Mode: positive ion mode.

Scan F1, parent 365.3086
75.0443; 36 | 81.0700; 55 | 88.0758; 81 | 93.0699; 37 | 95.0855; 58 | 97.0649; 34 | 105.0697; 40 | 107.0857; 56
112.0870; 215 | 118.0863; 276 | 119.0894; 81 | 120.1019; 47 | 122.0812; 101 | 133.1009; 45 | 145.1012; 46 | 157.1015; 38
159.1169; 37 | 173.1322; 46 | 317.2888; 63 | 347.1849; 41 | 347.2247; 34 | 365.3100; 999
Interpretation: Fragments with one fitting formula: 159.1169 C12H15+, 157.1015 C12H13+, 145.1012 C11H13+, 133.1009 C10H13+, 122.0812 C4H12NO3+, 120.1019 C5H14NO2+, 118.0863 C5H12NO2+, 112.0870 C5H10N3+, 107.0857 C8H11+, 105.0697 C8H9+, 97.0649 C6H9O+, 95.0855 C7H11+, 93.0699 C7H9+, 88.0758 C4H10NO+, 81.0700 C6H9+, 75.0443 C3H7O2+. Formula: undetermined. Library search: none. Eluted at 9.4 min.

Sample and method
Source given for the study: environmental samples
MS platform: Q Exactive
Preparation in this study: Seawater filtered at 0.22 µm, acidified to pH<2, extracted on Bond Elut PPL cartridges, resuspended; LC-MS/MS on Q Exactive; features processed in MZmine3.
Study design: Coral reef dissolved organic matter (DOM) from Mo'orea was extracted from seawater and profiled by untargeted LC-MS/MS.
Material: seawater DOM (PPL extract)
Method: Q Exactive LC-MS/MS, PPL extract
Setting: coral reef, Mo'orea
Dataset: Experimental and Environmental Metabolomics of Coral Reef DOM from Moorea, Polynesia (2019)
